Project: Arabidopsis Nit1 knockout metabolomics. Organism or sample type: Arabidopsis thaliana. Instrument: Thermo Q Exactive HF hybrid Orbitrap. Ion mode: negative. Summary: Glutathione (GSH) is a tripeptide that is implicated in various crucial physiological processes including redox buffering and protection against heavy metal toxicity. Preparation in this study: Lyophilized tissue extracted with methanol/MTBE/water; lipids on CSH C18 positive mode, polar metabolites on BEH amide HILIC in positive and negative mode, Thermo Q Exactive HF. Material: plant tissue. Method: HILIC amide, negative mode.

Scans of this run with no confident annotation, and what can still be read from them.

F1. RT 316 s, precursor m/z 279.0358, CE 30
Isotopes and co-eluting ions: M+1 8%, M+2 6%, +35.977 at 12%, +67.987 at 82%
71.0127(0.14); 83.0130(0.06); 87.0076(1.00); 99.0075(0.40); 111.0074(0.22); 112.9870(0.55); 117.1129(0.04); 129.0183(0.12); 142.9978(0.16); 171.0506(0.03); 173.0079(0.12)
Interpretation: Tentative composition C9H11O10-. This ion alone may not settle the call.
Annotated peaks: 71.0127 C3H3O2- | 83.0130 C4H3O2- | 87.0076 C3H3O3- | 99.0075 C4H3O3- | 111.0074 C5H3O3- | 112.9870 C4HO4- | 129.0183 C5H5O4- | 142.9978 C5H3O5- | 173.0079 C6H5O6-

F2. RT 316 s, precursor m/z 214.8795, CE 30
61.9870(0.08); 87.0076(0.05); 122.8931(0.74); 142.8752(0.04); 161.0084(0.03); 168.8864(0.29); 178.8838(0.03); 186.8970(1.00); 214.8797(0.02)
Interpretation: Reads as inorganic or metal-containing ion.

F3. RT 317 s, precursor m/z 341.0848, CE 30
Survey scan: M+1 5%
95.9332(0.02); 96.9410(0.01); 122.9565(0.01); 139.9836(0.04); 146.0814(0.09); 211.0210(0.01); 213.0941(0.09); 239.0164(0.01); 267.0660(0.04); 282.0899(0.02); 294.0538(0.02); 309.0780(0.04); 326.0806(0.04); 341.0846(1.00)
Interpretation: Ion formula C11H21N2O6S2-; adduct and structure open. This scan alone may not settle the call.

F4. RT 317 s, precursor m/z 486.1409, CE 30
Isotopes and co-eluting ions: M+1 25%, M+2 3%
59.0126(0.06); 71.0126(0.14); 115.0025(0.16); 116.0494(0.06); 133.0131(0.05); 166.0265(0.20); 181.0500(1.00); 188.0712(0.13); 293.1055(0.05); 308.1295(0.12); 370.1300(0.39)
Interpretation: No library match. Formula: undetermined. Low-mass fragments fit 116.0494 C8H6N-, 115.0025 C4H3O4-, 71.0126 C3H3O2-, 59.0126 C2H3O2-.

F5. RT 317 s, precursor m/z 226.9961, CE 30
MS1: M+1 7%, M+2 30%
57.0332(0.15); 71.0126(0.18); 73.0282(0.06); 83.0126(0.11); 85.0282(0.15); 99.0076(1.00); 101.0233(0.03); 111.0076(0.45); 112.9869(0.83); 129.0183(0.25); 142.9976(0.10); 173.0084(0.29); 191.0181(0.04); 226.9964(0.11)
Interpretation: Ion C6H8ClO7-, likely [M-H]- of C6H9ClO7; structure open.
Annotated peaks: 57.0332 C3H5O- | 71.0126 C3H3O2- | 73.0282 C3H5O2- | 83.0126 C4H3O2- | 85.0282 C4H5O2- | 99.0076 C4H3O3- | 111.0076 C5H3O3- | 112.9869 C4HO4- | 129.0183 C5H5O4- (loss of CH3ClO3) | 142.9976 C5H3O5- (loss of CH5ClO2) | 173.0084 C6H5O6- (loss of H3ClO) | 191.0181 C6H7O7- (loss of HCl) | 226.9964 C6H8ClO7- (precursor)
Possible structures (probability): O=C1OC(C(O)CO)C2(O)OC12O as [M+Cl]- (8%) | 5-[(1S)-1,2-dihydroxyethyl]-4-hydroperoxyoxolane-2,3-dione, O=C1OC(C(O)CO)C(OO)C1=O as [M+Cl]- (7%) | 5-[(1S)-1,2-dihydroxyethyl]-3,3-dihydroxyoxolane-2,4-dione, O=C1OC(C(O)CO)C(=O)C1(O)O as [M+Cl]- (6%) | O=C(O)C(O)C(O)C(Cl)C(O)C(=O)O as [M-H]- (in silico) (4%) | none of these (75%)

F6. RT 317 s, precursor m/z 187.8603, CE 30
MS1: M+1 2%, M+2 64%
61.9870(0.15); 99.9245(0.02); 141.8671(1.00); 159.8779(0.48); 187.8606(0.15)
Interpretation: Reads as inorganic or metal-containing ion.

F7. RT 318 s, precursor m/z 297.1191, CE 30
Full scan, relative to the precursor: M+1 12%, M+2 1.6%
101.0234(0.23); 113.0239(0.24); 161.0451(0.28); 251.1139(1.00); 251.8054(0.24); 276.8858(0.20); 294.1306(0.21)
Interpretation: Ion formula C11H21O9-; adduct and structure open.

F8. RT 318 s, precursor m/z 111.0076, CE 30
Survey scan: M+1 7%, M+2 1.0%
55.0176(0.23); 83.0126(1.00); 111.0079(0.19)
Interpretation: Ion C5H3O3-, likely [M-H]- of C5H4O3; structure open. This scan alone may not settle the call.
Annotated peaks: 55.0176 C3H3O- (loss of C2O2) | 83.0126 C4H3O2- (loss of CO) | 111.0079 C5H3O3- (precursor)

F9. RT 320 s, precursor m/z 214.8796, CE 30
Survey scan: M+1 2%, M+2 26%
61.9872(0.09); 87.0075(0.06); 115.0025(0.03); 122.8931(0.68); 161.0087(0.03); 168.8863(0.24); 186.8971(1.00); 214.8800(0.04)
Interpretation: Reads as inorganic or metal-containing ion.

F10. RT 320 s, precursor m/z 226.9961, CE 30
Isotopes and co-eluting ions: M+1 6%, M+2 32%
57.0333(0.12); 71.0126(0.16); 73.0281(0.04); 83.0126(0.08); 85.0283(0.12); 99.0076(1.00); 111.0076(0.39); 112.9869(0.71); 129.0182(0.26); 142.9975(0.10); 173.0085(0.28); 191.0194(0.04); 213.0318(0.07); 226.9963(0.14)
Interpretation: Ion C6H8ClO7-, likely [M-H]- of C6H9ClO7; structure open.
Annotated peaks: 57.0333 C3H5O- | 71.0126 C3H3O2- | 73.0281 C3H5O2- | 83.0126 C4H3O2- | 85.0283 C4H5O2- | 99.0076 C4H3O3- | 111.0076 C5H3O3- | 112.9869 C4HO4- | 129.0182 C5H5O4- (loss of CH3ClO3) | 142.9975 C5H3O5- (loss of CH5ClO2) | 173.0085 C6H5O6- (loss of H3ClO) | 226.9963 C6H8ClO7- (precursor)
Possible structures (probability): O=C1OC(C(O)CO)C2(O)OC12O as [M+Cl]- (8%) | 5-[(1S)-1,2-dihydroxyethyl]-4-hydroperoxyoxolane-2,3-dione, O=C1OC(C(O)CO)C(OO)C1=O as [M+Cl]- (7%) | 5-[(1S)-1,2-dihydroxyethyl]-3,3-dihydroxyoxolane-2,4-dione, O=C1OC(C(O)CO)C(=O)C1(O)O as [M+Cl]- (6%) | O=C(O)C(O)C(O)C(Cl)C(O)C(=O)O as [M-H]- (in silico) (4%) | none of these (75%)

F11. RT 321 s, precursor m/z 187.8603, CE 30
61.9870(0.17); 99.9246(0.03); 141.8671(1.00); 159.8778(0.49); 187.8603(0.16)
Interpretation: Reads as inorganic or metal-containing ion.

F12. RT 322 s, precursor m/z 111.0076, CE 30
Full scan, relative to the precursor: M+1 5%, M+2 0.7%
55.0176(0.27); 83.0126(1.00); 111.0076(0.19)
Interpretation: Ion C5H3O3-, likely [M-H]- of C5H4O3; structure open. This scan alone may not settle the call.
Annotated peaks: 55.0176 C3H3O- (loss of C2O2) | 83.0126 C4H3O2- (loss of CO) | 111.0076 C5H3O3- (precursor)
Possible structures for C5H4O3 [M-H]- (probability): 3-hydroxy-2H-pyran-2-one, O=c1occcc1O (12%) | 2-hydroxyfuran-3-carbaldehyde, O=Cc1ccoc1O (5%) | 5-hydroxyfuran-2-carbaldehyde, O=Cc1ccc(O)o1 (5%) | 3-hydroxyfuran-2-carbaldehyde, O=Cc1occc1O (4%) | 5-hydroxycyclopent-3-ene-1,2-dione, O=C1C=CC(O)C1=O (in silico) (3%) | none of these (71%)

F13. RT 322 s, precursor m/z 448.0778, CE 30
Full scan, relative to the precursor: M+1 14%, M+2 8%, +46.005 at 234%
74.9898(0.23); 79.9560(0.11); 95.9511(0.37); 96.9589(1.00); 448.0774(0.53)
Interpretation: Tentatively Glucolesquerellin, CSCCCCCCC(=NOS(=O)(=O)O)SC1OC(CO)C(O)C(O)C1O (C14H27NO9S3, [M-H]-). Class: Organooxygen compounds.
Annotated peaks: 74.9898 C2H3OS- | 96.9589 HO4S- | 448.0774 C14H26NO9S3- (precursor)
Possible structures for C14H27NO9S3 [M-H]- (probability): Glucolesquerellin, CSCCCCCCC(=NOS(=O)(=O)O)SC1OC(CO)C(O)C(O)C1O (54%) | none of these (46%)

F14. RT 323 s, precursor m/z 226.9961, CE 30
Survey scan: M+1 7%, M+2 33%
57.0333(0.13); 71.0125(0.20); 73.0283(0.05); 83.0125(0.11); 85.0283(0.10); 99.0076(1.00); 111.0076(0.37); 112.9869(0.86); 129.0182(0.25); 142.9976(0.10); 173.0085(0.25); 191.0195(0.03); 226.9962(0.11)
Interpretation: Ion C6H8ClO7-, likely [M-H]- of C6H9ClO7; structure open.
Annotated peaks: 57.0333 C3H5O- | 71.0125 C3H3O2- | 73.0283 C3H5O2- | 83.0125 C4H3O2- | 85.0283 C4H5O2- | 99.0076 C4H3O3- | 111.0076 C5H3O3- | 112.9869 C4HO4- | 129.0182 C5H5O4- (loss of CH3ClO3) | 142.9976 C5H3O5- (loss of CH5ClO2) | 173.0085 C6H5O6- (loss of H3ClO) | 226.9962 C6H8ClO7- (precursor)
Possible structures (probability): O=C1OC(C(O)CO)C2(O)OC12O as [M+Cl]- (8%) | 5-[(1S)-1,2-dihydroxyethyl]-4-hydroperoxyoxolane-2,3-dione, O=C1OC(C(O)CO)C(OO)C1=O as [M+Cl]- (7%) | 5-[(1S)-1,2-dihydroxyethyl]-3,3-dihydroxyoxolane-2,4-dione, O=C1OC(C(O)CO)C(=O)C1(O)O as [M+Cl]- (6%) | O=C(O)C(O)C(O)C(Cl)C(O)C(=O)O as [M-H]- (in silico) (4%) | none of these (75%)

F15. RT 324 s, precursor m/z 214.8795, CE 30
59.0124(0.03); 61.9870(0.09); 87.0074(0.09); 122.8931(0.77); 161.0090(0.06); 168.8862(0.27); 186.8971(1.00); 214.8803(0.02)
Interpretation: Reads as inorganic or metal-containing ion.

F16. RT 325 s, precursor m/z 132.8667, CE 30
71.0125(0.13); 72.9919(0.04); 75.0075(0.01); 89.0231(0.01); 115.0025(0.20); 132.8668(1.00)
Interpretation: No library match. Formula: undetermined. The spectrum may be mixed.

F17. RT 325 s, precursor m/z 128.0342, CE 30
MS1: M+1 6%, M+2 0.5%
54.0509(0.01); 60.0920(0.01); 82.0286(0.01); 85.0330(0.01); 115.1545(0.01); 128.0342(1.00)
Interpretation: Tentative composition C5H6NO3-.

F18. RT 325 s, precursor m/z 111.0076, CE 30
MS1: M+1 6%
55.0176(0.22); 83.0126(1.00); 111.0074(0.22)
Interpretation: Ion C5H3O3-, likely [M-H]- of C5H4O3; structure open. This scan alone may not settle the call.
Annotated peaks: 55.0176 C3H3O- (loss of C2O2) | 83.0126 C4H3O2- (loss of CO) | 111.0074 C5H3O3- (precursor)
Possible structures for C5H4O3 [M-H]- (probability): 3-hydroxy-2H-pyran-2-one, O=c1occcc1O (12%) | 2-hydroxyfuran-3-carbaldehyde, O=Cc1ccoc1O (5%) | 5-hydroxyfuran-2-carbaldehyde, O=Cc1ccc(O)o1 (5%) | 3-hydroxyfuran-2-carbaldehyde, O=Cc1occc1O (4%) | 5-hydroxycyclopent-3-ene-1,2-dione, O=C1C=CC(O)C1=O (in silico) (3%) | none of these (71%)

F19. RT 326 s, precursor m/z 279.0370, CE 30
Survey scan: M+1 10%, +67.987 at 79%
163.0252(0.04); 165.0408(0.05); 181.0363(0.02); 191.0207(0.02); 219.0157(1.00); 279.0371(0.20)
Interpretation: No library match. Formula candidates: C10H7N4O6- (score 0.75, explains 100%); C8H12N2O7P- (score 0.15, explains 100%). The first would be C10H8N4O6 as [M-H]-. Mass differences fit C2H4O2 to 219.0157.

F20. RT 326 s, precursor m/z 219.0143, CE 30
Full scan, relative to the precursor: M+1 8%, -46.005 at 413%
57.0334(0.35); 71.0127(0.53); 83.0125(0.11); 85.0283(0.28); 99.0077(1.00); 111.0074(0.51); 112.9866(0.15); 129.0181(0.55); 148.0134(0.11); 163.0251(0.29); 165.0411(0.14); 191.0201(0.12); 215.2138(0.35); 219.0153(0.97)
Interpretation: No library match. Formula candidates: C7H7O8- (score 0.91, explains 59%). Assuming C7H7O8-: assigned ions: 129.0181 C5H5O4-, 112.9866 C4HO4-, 111.0074 C5H3O3-, 99.0077 C4H3O3-, 85.0283 C4H5O2-, 83.0125 C4H3O2-, 71.0127 C3H3O2-, 57.0334 C3H5O-.

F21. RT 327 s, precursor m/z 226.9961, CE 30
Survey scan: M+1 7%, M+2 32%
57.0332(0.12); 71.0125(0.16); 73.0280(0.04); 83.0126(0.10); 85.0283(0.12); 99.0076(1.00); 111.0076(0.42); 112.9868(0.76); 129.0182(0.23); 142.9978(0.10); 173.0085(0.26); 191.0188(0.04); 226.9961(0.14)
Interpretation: Ion C6H8ClO7-, likely [M-H]- of C6H9ClO7; structure open.
Annotated peaks: 57.0332 C3H5O- | 71.0125 C3H3O2- | 73.0280 C3H5O2- | 83.0126 C4H3O2- | 85.0283 C4H5O2- | 99.0076 C4H3O3- | 111.0076 C5H3O3- | 112.9868 C4HO4- | 129.0182 C5H5O4- (loss of CH3ClO3) | 142.9978 C5H3O5- (loss of CH5ClO2) | 173.0085 C6H5O6- (loss of H3ClO) | 226.9961 C6H8ClO7- (precursor)
Possible structures (probability): O=C1OC(C(O)CO)C2(O)OC12O as [M+Cl]- (8%) | 5-[(1S)-1,2-dihydroxyethyl]-4-hydroperoxyoxolane-2,3-dione, O=C1OC(C(O)CO)C(OO)C1=O as [M+Cl]- (7%) | 5-[(1S)-1,2-dihydroxyethyl]-3,3-dihydroxyoxolane-2,4-dione, O=C1OC(C(O)CO)C(=O)C1(O)O as [M+Cl]- (6%) | O=C(O)C(O)C(O)C(Cl)C(O)C(=O)O as [M-H]- (in silico) (4%) | none of these (75%)

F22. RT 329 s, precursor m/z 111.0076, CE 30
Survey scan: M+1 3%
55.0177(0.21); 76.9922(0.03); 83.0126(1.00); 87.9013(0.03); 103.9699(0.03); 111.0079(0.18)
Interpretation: Ion C5H3O3-, likely [M-H]- of C5H4O3; structure open.
Annotated peaks: 55.0177 C3H3O- (loss of C2O2) | 83.0126 C4H3O2- (loss of CO) | 111.0079 C5H3O3- (precursor)

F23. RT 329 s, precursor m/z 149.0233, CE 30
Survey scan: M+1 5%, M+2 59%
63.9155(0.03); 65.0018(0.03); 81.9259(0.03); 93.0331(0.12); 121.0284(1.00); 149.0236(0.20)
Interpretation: Tentative composition C8H5O3-.
Annotated peaks: 93.0331 C6H5O- (loss of C2O2) | 121.0284 C7H5O2- (loss of CO) | 149.0236 C8H5O3- (precursor)

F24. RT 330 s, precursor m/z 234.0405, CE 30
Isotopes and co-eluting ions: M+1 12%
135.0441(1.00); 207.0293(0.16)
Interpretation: Tentative composition C11H8NO5-.
Annotated peaks: 135.0441 C8H7O2- (loss of C3HNO3) | 207.0293 C10H7O5- (loss of HCN)

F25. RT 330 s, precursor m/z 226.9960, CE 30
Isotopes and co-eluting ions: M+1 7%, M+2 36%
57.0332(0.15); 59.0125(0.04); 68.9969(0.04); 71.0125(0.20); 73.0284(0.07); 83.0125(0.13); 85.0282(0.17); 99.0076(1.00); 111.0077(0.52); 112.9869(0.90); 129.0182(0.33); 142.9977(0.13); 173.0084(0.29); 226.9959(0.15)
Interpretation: Ion C6H8ClO7-, likely [M-H]- of C6H9ClO7; structure open.
Annotated peaks: 57.0332 C3H5O- | 59.0125 C2H3O2- | 71.0125 C3H3O2- | 73.0284 C3H5O2- | 83.0125 C4H3O2- | 85.0282 C4H5O2- | 99.0076 C4H3O3- | 111.0077 C5H3O3- | 112.9869 C4HO4- | 129.0182 C5H5O4- (loss of CH3ClO3) | 142.9977 C5H3O5- (loss of CH5ClO2) | 173.0084 C6H5O6- (loss of H3ClO) | 226.9959 C6H8ClO7- (precursor)
Possible structures (probability): O=C1OC(C(O)CO)C2(O)OC12O as [M+Cl]- (8%) | 5-[(1S)-1,2-dihydroxyethyl]-4-hydroperoxyoxolane-2,3-dione, O=C1OC(C(O)CO)C(OO)C1=O as [M+Cl]- (7%) | 5-[(1S)-1,2-dihydroxyethyl]-3,3-dihydroxyoxolane-2,4-dione, O=C1OC(C(O)CO)C(=O)C1(O)O as [M+Cl]- (6%) | O=C(O)C(O)C(O)C(Cl)C(O)C(=O)O as [M-H]- (in silico) (4%) | none of these (75%)

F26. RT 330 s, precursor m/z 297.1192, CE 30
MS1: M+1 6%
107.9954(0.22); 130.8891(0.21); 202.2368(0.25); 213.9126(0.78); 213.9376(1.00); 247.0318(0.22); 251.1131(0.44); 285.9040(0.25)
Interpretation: Ion formula C11H21O9-; adduct and structure open. This scan alone may not settle the call. Some main peaks are unassigned, so the spectrum may be mixed.

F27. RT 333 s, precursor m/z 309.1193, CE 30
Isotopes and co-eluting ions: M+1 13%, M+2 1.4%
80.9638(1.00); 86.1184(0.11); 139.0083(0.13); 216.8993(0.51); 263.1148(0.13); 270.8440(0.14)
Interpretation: Ion formula C12H21O9-; adduct and structure open. This scan alone may not settle the call. Some main peaks are unassigned, so the spectrum may be mixed.

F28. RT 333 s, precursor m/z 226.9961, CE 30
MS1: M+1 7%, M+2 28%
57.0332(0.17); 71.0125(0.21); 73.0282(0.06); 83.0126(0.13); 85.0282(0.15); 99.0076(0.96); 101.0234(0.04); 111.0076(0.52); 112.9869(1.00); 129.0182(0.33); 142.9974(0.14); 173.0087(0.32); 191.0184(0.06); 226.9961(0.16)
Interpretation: Ion C6H8ClO7-, likely [M-H]- of C6H9ClO7; structure open.
Annotated peaks: 57.0332 C3H5O- | 71.0125 C3H3O2- | 73.0282 C3H5O2- | 83.0126 C4H3O2- | 85.0282 C4H5O2- | 99.0076 C4H3O3- | 111.0076 C5H3O3- | 112.9869 C4HO4- | 129.0182 C5H5O4- (loss of CH3ClO3) | 142.9974 C5H3O5- (loss of CH5ClO2) | 173.0087 C6H5O6- (loss of H3ClO) | 191.0184 C6H7O7- (loss of HCl) | 226.9961 C6H8ClO7- (precursor)
Possible structures (probability): O=C1OC(C(O)CO)C2(O)OC12O as [M+Cl]- (8%) | 5-[(1S)-1,2-dihydroxyethyl]-4-hydroperoxyoxolane-2,3-dione, O=C1OC(C(O)CO)C(OO)C1=O as [M+Cl]- (7%) | 5-[(1S)-1,2-dihydroxyethyl]-3,3-dihydroxyoxolane-2,4-dione, O=C1OC(C(O)CO)C(=O)C1(O)O as [M+Cl]- (6%) | O=C(O)C(O)C(O)C(Cl)C(O)C(=O)O as [M-H]- (in silico) (4%) | none of these (75%)

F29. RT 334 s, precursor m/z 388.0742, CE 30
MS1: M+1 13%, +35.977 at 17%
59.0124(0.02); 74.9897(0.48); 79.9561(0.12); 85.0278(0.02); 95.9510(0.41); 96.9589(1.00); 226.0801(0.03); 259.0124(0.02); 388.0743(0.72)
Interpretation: Tentatively CC(C)CCC(=NOS(=O)(=O)O)SC1OC(CO)C(O)C(O)C1O or a related isomer (C12H23NO9S2, [M-H]-).
Annotated peaks: 74.9897 C2H3OS- | 96.9589 HO4S- | 388.0743 C12H22NO9S2- (precursor)
Possible structures for C12H23NO9S2 [M-H]- (probability): n-Pentyl glucosinolate, CCCCCC(=NOS(=O)(=O)O)SC1OC(CO)C(O)C(O)C1O (13%) | CC(C)CCC(=NOS(=O)(=O)O)SC1OC(CO)C(O)C(O)C1O (7%) | 2-Methylbutyl glucosinolate, CCC(C)CC(=NOS(=O)(=O)O)SC1OC(CO)C(O)C(O)C1O (6%) | CCC(CC)C(=NOS(=O)(=O)O)SC1OC(CO)C(O)C(O)C1O (4%) | none of these (70%)
